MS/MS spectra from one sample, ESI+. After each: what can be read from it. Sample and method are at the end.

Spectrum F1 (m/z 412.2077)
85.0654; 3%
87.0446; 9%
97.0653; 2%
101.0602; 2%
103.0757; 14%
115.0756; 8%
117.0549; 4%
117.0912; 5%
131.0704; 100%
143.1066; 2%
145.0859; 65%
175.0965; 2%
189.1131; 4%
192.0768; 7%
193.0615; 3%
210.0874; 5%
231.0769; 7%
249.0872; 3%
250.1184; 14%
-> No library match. Ranked ion formulas (unconfirmed): C19H30N3O7+ (77% of fragment height). Small ions: 145.0859 C7H13O3+, 131.0704 C6H11O3+, 115.0756 C6H11O2+, 103.0757 C5H11O2+, 87.0446 C4H7O2+. RT = 421 s

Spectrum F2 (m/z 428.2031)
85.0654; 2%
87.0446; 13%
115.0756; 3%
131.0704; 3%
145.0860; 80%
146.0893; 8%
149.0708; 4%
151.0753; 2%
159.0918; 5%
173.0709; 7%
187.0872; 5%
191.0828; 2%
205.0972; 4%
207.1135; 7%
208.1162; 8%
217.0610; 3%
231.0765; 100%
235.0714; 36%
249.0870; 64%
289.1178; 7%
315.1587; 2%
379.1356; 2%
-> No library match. No confident formula. Small ions: 159.0918 C10H11N2+, 145.0860 C7H13O3+, 87.0446 C4H7O2+. RT = 423 s

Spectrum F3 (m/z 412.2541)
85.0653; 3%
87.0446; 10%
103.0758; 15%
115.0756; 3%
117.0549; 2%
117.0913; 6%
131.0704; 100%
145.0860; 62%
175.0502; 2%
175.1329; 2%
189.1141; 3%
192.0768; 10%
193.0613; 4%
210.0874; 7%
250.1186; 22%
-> Likely formula C18H34O9 ([M+NH4]+, ion C18H38NO9+). Class: Carboxylic acids and derivatives. Another ion of the same compound would help confirm this. Confidence 0.86. RT = 412 s.
Peaks:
87.0446 C4H7O2+
103.0758 C5H11O2+
117.0913 C6H13O2+
131.0704 C6H11O3+
145.0860 C7H13O3+

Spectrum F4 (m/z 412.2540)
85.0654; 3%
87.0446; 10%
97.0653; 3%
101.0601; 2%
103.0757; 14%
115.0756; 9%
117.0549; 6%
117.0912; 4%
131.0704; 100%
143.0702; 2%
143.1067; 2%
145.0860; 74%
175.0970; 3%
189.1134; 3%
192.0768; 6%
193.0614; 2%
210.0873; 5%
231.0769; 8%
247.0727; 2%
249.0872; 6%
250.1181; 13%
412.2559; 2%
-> Likely formula C18H34O9 ([M+NH4]+, ion C18H38NO9+). This scan alone may not settle the call. Confidence 0.81. RT = 423 s.
Peaks:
87.0446 C4H7O2+
103.0757 C5H11O2+
115.0756 C6H11O2+
117.0549 C5H9O3+
117.0912 C6H13O2+
131.0704 C6H11O3+
145.0860 C7H13O3+
412.2559 C18H38NO9+ (precursor)

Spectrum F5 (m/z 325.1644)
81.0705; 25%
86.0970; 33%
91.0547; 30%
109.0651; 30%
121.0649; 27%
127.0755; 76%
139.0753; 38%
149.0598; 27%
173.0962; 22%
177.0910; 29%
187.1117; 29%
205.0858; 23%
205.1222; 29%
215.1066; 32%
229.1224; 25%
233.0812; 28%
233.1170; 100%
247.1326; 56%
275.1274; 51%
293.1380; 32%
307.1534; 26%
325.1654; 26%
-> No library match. No confident formula. Small ions: 173.0962 C12H13O+, 127.0755 C7H11O2+, 121.0649 C8H9O+, 109.0651 C7H9O+, 91.0547 C7H7+, 86.0970 C5H12N+, 81.0705 C6H9+. Commonly read as 91.0547 (benzyl or tropylium), 86.0970 (leucine or isoleucine immonium), though other structures fit. RT = 409 s

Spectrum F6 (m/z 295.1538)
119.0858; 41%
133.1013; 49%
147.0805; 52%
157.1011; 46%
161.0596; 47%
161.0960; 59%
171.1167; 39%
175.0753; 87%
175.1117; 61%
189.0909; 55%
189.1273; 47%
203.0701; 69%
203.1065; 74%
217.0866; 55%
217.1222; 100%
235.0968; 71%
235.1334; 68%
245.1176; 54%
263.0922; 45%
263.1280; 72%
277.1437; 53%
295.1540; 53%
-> Likely formula C16H22O5 ([M+H]+, ion C16H23O5+). Confidence 0.87. RT = 407 s.
Peaks:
119.0858 C9H11+
133.1013 C10H13+
147.0805 C10H11O+
157.1011 C12H13+
161.0596 C10H9O2+
161.0960 C11H13O+
171.1167 C13H15+
175.0753 C11H11O2+
175.1117 C12H15O+
189.0909 C12H13O2+
189.1273 C13H17O+
203.1065 C13H15O2+ (C3H8O3 lost)
217.0866 C13H13O3+ (C3H10O2 lost)
217.1222 C14H17O2+ (C2H6O3 lost)
235.0968 C13H15O4+ (C3H8O lost)
235.1334 C14H19O3+ (C2H4O2 lost)
245.1176 C15H17O3+ (CH6O2 lost)
263.1280 C15H19O4+ (CH4O lost)
277.1437 C16H21O4+ (H2O lost)
295.1540 C16H23O5+ (precursor)

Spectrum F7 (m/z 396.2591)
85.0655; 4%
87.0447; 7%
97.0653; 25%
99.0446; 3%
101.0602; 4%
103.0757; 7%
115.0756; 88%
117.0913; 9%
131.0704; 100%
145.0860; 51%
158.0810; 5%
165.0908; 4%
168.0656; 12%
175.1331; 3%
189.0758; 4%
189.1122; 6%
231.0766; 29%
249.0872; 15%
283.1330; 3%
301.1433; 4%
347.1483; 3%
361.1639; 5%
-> Likely formula C18H34O8 ([M+NH4]+, ion C18H38NO8+). Confidence 0.84. RT = 417 s.
Peaks:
87.0447 C4H7O2+
97.0653 C6H9O+
101.0602 C5H9O2+
103.0757 C5H11O2+
115.0756 C6H11O2+
117.0913 C6H13O2+
131.0704 C6H11O3+
145.0860 C7H13O3+
158.0810 C7H12NO3+
165.0908 C10H13O2+
168.0656 C8H10NO3+
189.1122 C9H17O4+

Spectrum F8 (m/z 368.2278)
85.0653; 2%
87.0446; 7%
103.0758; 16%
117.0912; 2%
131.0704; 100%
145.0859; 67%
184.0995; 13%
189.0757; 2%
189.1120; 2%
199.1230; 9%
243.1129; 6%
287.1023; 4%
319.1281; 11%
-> Likely formula C16H30O8 ([M+NH4]+, ion C16H34NO8+). Confidence 0.89. RT = 415 s.
Peaks:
87.0446 C4H7O2+
103.0758 C5H11O2+
131.0704 C6H11O3+
145.0859 C7H13O3+

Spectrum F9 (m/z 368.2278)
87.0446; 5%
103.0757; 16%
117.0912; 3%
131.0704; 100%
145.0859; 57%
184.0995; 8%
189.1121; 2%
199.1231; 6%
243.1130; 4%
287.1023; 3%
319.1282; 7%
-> Likely formula C16H30O8 ([M+NH4]+, ion C16H34NO8+). Confidence 0.88. RT = 409 s.
Peaks:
87.0446 C4H7O2+
103.0757 C5H11O2+
131.0704 C6H11O3+
145.0859 C7H13O3+

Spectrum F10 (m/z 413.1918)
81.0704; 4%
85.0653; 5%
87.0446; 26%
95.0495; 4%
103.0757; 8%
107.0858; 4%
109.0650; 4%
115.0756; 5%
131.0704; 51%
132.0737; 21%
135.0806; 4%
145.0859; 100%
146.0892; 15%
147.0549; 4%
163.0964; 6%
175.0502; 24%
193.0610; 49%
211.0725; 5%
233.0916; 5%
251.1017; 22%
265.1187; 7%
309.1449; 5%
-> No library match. No confident formula. Small ions: 145.0859 C7H13O3+, 131.0704 C6H11O3+, 103.0757 C5H11O2+, 87.0446 C4H7O2+. RT = 422 s

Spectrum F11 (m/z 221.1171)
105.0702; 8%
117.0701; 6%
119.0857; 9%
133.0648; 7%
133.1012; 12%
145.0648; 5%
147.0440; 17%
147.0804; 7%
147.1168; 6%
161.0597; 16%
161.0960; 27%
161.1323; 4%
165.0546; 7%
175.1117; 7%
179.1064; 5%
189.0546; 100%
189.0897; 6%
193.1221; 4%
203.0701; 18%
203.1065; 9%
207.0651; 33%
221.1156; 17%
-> Likely formula C13H16O3 ([M+H]+, ion C13H17O3+). Much of the strong signal is not assigned to this ion. RT = 408 s

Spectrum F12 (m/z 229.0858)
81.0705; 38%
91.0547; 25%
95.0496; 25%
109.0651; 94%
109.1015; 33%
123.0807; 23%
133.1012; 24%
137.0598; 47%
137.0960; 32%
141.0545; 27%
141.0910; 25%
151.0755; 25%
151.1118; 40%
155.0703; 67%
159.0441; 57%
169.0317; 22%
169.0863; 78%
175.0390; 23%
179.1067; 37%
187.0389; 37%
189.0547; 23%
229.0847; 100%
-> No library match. No confident formula. Mass differences fit C3H6 to 187.0389. Small ions: 151.1118 C10H15O+, 123.0807 C8H11O+, 109.0651 C7H9O+, 95.0496 C6H7O+, 91.0547 C7H7+, 81.0705 C6H9+. Commonly read as 91.0547 (benzyl or tropylium), though other structures fit. RT = 418 s

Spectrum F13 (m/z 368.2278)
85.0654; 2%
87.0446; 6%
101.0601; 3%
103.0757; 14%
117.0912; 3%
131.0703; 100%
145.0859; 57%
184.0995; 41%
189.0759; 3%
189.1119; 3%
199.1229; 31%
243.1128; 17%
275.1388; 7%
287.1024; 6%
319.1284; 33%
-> Likely formula C16H30O8 ([M+NH4]+, ion C16H34NO8+). Confidence 0.89. RT = 421 s.
Peaks:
87.0446 C4H7O2+
103.0757 C5H11O2+
131.0703 C6H11O3+
145.0859 C7H13O3+

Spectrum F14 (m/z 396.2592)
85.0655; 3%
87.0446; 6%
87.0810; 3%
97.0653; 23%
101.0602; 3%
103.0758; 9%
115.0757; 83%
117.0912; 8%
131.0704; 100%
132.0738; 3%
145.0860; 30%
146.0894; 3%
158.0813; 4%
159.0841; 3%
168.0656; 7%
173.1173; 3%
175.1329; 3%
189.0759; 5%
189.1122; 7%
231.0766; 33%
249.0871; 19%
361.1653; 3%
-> Likely formula C18H34O8 ([M+NH4]+, ion C18H38NO8+). Confidence 0.84. RT = 411 s.
Peaks:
87.0446 C4H7O2+
97.0653 C6H9O+
103.0758 C5H11O2+
115.0757 C6H11O2+
117.0912 C6H13O2+
131.0704 C6H11O3+
145.0860 C7H13O3+
168.0656 C8H10NO3+
189.0759 C8H13O5+
189.1122 C9H17O4+

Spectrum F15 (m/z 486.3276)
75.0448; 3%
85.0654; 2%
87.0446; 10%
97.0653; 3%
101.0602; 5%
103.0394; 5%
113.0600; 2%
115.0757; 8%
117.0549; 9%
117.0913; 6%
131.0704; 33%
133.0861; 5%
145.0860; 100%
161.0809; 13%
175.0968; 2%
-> Likely formula C22H44O10 ([M+NH4]+, ion C22H48NO10+). Confidence 0.88. RT = 416 s.
Chance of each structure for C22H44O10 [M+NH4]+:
COCCOCCOCCOCCOCCOCCOCCOCCC(=O)OC(C)(C)C: 17%
CCCCOCCOCCOCCOCCOCCOCCOCCOCCC(=O)OC: 9%
CCOC(=O)CCOCCOCCOCCOCCOCCOCCOCCOC(C)C: 8%
something else: 66%
Peaks:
87.0446 C4H7O2+
101.0602 C5H9O2+
103.0394 C4H7O3+
115.0757 C6H11O2+
117.0549 C5H9O3+
117.0913 C6H13O2+
131.0704 C6H11O3+
133.0861 C6H13O3+
145.0860 C7H13O3+
161.0809 C7H13O4+

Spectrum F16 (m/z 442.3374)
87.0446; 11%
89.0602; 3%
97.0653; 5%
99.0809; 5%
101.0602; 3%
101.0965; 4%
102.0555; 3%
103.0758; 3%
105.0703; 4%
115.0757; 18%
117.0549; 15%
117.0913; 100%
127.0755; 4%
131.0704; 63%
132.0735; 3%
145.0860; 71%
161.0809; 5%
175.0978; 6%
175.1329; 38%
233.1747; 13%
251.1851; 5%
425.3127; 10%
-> [M+NH4]+ of C21H44O8; a weak lead is PPG (7), CC(O)COC(C)COC(C)COC(C)COC(C)COC(C)COC(C)CO or something close to it. Class: Organooxygen compounds. Confidence 0.66. RT = 412 s.
Chance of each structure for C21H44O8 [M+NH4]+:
PPG (7), CC(O)COC(C)COC(C)COC(C)COC(C)COC(C)COC(C)CO: 40%
OCCCOCCCOCCCOCCCOCCCOCCCOCCCO: 16%
something else: 44%
Peaks:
87.0446 C4H7O2+
97.0653 C6H9O+
99.0809 C6H11O+
115.0757 C6H11O2+
117.0549 C5H9O3+
117.0913 C6H13O2+
131.0704 C6H11O3+
145.0860 C7H13O3+
161.0809 C7H13O4+
175.0978 C8H15O4+
175.1329 C9H19O3+
233.1747 C12H25O4+
425.3127 C21H45O8+ (NH3 lost)

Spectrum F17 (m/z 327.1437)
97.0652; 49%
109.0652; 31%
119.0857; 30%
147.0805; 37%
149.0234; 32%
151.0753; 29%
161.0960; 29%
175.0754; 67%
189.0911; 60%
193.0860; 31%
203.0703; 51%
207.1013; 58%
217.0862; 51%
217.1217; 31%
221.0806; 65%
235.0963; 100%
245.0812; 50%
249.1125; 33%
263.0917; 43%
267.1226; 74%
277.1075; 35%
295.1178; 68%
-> Likely formula C16H22O7 ([M+H]+, ion C16H23O7+). Confidence 0.85. RT = 417 s.
Peaks:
97.0652 C6H9O+
109.0652 C7H9O+
119.0857 C9H11+
147.0805 C10H11O+
149.0234 C8H5O3+
151.0753 C9H11O2+
161.0960 C11H13O+
175.0754 C11H11O2+
189.0911 C12H13O2+
193.0860 C11H13O3+
207.1013 C12H15O3+
217.0862 C13H13O3+
221.0806 C12H13O4+
235.0963 C13H15O4+ (C3H8O3 lost)
245.0812 C14H13O4+ (C2H10O3 lost)
249.1125 C14H17O4+ (C2H6O3 lost)
263.0917 C14H15O5+ (C2H8O2 lost)
267.1226 C14H19O5+ (C2H4O2 lost)
277.1075 C15H17O5+ (CH6O2 lost)
295.1178 C15H19O6+ (CH4O lost)

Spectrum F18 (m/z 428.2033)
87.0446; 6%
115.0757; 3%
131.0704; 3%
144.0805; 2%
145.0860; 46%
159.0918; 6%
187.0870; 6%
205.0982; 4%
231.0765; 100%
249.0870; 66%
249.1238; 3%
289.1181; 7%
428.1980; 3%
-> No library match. No confident formula. Small ions: 159.0918 C10H11N2+, 145.0860 C7H13O3+, 87.0446 C4H7O2+. RT = 409 s

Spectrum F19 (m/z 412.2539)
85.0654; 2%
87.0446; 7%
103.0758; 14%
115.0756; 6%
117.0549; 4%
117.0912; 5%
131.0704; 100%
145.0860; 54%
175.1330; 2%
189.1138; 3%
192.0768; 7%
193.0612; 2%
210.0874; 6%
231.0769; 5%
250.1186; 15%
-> Likely formula C18H34O9 ([M+NH4]+, ion C18H38NO9+). This scan alone may not settle the call. Confidence 0.81. RT = 418 s.
Peaks:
87.0446 C4H7O2+
103.0758 C5H11O2+
115.0756 C6H11O2+
117.0912 C6H13O2+
131.0704 C6H11O3+
145.0860 C7H13O3+

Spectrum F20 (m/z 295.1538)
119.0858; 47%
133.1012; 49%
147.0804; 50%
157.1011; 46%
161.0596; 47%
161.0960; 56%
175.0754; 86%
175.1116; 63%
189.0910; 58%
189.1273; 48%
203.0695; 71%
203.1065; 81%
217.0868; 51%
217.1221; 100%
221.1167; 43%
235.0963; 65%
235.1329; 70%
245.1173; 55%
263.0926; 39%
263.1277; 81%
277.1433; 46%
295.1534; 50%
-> Likely formula C16H22O5 ([M+H]+, ion C16H23O5+). Confidence 0.87. RT = 415 s.
Peaks:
119.0858 C9H11+
133.1012 C10H13+
147.0804 C10H11O+
157.1011 C12H13+
161.0596 C10H9O2+
161.0960 C11H13O+
175.0754 C11H11O2+
175.1116 C12H15O+
189.0910 C12H13O2+
189.1273 C13H17O+
203.1065 C13H15O2+ (C3H8O3 lost)
217.0868 C13H13O3+ (C3H10O2 lost)
217.1221 C14H17O2+ (C2H6O3 lost)
235.0963 C13H15O4+ (C3H8O lost)
235.1329 C14H19O3+ (C2H4O2 lost)
245.1173 C15H17O3+ (CH6O2 lost)
263.1277 C15H19O4+ (CH4O lost)
295.1534 C16H23O5+ (precursor)

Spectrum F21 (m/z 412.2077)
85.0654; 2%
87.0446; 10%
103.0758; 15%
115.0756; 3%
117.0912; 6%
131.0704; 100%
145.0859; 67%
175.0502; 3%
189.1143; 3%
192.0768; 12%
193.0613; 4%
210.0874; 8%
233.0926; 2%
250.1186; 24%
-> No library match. No confident formula. Small ions: 145.0859 C7H13O3+, 131.0704 C6H11O3+, 117.0912 C6H13O2+, 103.0758 C5H11O2+, 87.0446 C4H7O2+. RT = 410 s

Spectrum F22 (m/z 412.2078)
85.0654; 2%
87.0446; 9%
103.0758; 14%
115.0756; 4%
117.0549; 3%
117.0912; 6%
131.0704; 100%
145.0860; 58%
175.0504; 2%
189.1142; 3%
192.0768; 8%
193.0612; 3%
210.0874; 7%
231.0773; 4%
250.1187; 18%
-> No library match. No confident formula. Small ions: 145.0860 C7H13O3+, 131.0704 C6H11O3+, 117.0912 C6H13O2+, 103.0758 C5H11O2+, 87.0446 C4H7O2+. RT = 415 s

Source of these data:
Source given for the study: environmental samples
MS platform: Q Exactive
Preparation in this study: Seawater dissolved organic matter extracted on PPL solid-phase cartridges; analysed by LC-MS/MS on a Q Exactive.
Run details: extract: PPL solid phase extraction; material: seawater dissolved organic matter (PPL extract); setting: coastal survey (MBHUI)
Dataset: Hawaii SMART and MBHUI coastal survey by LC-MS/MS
